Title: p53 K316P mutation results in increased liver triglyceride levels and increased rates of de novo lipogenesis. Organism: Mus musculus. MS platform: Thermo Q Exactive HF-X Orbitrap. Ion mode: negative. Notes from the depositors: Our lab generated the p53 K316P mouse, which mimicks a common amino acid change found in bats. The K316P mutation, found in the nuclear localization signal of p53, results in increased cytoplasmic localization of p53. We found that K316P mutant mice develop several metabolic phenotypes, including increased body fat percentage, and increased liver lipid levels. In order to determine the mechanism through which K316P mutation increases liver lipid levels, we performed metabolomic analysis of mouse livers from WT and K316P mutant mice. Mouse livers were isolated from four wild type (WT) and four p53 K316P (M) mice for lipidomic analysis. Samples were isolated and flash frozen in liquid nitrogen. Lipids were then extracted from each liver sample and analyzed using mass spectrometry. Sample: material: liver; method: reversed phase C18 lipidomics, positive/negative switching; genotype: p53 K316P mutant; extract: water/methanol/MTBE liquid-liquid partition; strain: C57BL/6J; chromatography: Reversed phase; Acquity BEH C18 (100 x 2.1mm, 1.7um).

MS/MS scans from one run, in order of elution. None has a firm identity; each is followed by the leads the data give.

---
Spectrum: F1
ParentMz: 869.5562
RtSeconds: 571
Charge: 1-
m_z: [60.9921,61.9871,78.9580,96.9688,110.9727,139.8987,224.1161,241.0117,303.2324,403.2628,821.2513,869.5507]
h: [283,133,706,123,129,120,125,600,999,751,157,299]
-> Composition C47H82O12P-; not identified further. This scan alone may not settle the call.

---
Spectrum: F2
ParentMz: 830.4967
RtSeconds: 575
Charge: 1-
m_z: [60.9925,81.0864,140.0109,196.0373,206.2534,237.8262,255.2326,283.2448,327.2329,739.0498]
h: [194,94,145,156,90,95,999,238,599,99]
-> Composition C44H74NNaO10P-; not identified further. This ion alone may not settle the call. Estimated probability 0.94.

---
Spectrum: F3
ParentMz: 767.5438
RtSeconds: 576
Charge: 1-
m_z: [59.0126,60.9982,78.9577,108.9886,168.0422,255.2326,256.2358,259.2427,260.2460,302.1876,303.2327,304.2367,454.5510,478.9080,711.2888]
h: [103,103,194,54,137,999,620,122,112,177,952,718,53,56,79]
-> Composition C43H77NO8P-; not identified further. What was isolated is the M+1 isotope of that ion.

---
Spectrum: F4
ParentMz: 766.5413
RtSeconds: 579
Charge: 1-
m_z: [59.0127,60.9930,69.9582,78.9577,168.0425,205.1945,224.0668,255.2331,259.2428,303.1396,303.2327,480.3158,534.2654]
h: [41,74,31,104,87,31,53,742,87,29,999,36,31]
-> Tentatively CCC=CCC=CCC=CCC=CCCCCCCC(=O)OCC(COP(=O)(O)OCCN(C)C)OC(=O)CCCCCCCCCCCCCCC or a related isomer (C43H78NO8P, [M-H]-). Estimated probability 0.53.
Candidates for C43H78NO8P [M-H]-, with the chance of each: CCCCCC=CCC=CCC=CCC=CCCCC(=O)OC(COC(=O)CCCCCCCCCCCCCCC)COP(=O)(O)OCCN(C)C 0.17; CCC=CCC=CCC=CCC=CCCCCCCC(=O)OCC(COP(=O)(O)OCCN(C)C)OC(=O)CCCCCCCCCCCCCCC 0.06; none of these 0.77

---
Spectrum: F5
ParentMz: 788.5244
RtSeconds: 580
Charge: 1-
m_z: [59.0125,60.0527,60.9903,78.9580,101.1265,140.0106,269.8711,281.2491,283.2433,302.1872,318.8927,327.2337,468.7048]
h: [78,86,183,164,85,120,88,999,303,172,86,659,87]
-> Tentatively CCC=CCC=CCC=CCC=CCCCCCCC(=O)OCC(COP(=O)(O)OCCN(C)C)OC(=O)CCCCCCCCCCCCCCC or a related isomer (C43H78NO8P, [M+Na-2H]-). This ion alone may not settle the call. Estimated probability 0.51.

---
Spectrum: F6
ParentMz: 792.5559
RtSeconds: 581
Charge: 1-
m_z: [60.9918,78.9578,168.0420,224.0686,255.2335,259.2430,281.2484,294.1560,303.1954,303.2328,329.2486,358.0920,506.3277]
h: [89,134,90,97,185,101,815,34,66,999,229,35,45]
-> Tentatively PE-NMe2(20:4(8Z,11Z,14Z,17Z)/18:1(11Z)), CCC=CCC=CCC=CCC=CCCCCCCC(=O)OCC(COP(=O)(O)OCCN(C)C)OC(=O)CCCCCCCCCC=CCCCCCC or a related isomer (C45H80NO8P, [M-H]-). Likely class: Glycerophospholipids. Estimated probability 0.52.

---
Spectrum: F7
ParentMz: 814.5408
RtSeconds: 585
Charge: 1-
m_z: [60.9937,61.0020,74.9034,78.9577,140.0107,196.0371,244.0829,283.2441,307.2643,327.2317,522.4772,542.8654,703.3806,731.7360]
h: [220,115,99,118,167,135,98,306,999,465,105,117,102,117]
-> Ion formula probably C45H78NNaO8P-. This ion alone may not settle the call. Estimated probability 0.65.

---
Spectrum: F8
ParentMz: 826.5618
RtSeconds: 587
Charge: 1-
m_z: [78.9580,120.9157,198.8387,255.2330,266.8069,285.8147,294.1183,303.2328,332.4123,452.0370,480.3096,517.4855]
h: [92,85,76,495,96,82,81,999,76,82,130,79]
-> Ion C45H81NO10P-, likely [M+HCOO]- of C44H80NO8P; structure open. Likely class: Glycerophospholipids. Estimated probability 0.84.

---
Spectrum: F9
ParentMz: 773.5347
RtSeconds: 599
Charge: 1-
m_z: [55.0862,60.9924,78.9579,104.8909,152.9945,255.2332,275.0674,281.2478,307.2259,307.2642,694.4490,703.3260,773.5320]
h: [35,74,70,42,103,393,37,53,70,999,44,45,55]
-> Ion C42H78O10P-, likely [M-H]- of C42H79O10P; structure open. Likely class: Glycerophospholipids. This scan alone may not settle the call. Estimated probability 0.93.

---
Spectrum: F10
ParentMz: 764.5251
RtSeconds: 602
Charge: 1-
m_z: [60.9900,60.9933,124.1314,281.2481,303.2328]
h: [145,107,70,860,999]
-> Ion C43H75NO8P-, likely [M-H]- of C43H76NO8P; structure open. This scan alone may not settle the call. Estimated probability 0.93.

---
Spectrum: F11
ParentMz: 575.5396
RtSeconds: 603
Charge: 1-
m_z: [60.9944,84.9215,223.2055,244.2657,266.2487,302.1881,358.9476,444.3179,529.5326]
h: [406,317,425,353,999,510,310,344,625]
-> Likely inorganic or metal-containing ion. This scan alone may not settle the call. Estimated probability 0.78.

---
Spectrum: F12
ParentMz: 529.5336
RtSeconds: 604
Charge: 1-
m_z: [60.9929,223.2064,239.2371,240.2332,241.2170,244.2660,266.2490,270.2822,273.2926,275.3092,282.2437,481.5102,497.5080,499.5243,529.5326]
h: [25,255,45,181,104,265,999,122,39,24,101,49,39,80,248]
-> Tentative formulas, best first: C32H69N2O3-, score 0.29.

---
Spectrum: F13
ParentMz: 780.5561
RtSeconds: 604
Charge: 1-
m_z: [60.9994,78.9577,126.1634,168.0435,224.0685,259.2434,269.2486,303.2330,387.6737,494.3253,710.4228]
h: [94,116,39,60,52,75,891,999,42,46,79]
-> Ion C44H79NO8P-, likely [M-H]- of C44H80NO8P; structure open. Estimated probability 0.79.
Candidates for C44H80NO8P [M-H]-, with the chance of each: CCCCCC=CCC=CCC=CCC=CCCCC(=O)OC(COC(=O)CCCCCCCCCCCCCCCC)COP(=O)(O)OCCN(C)C (in silico) 0.12; CCCCCC=CCC=CCC=CCC=CCCCC(=O)OCC(COP(=O)(O)OCCN(C)C)OC(=O)CCCCCCCCCCCCCCCC (in silico) 0.04; none of these 0.84

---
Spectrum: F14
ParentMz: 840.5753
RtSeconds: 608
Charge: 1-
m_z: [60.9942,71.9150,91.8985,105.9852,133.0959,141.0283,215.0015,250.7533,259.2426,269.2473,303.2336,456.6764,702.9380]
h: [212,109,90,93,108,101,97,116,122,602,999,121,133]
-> Ion formula probably C46H83NO10P-. This ion alone may not settle the call. Estimated probability 0.75.

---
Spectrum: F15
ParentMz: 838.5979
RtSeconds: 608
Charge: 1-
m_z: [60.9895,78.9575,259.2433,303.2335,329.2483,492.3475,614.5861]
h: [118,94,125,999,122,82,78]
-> Ion C47H85NO9P-, likely [M+HCOO]- of C46H84NO7P; structure open. Likely class: Glycerophospholipids. This scan alone may not settle the call. Estimated probability 0.87.

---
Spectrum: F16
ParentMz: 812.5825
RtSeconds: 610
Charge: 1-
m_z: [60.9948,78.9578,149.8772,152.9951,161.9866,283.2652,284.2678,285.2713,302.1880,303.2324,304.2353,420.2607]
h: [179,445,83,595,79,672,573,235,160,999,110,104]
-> Ion formula probably C45H83NO9P-. This spectrum alone may not be enough to confirm it.
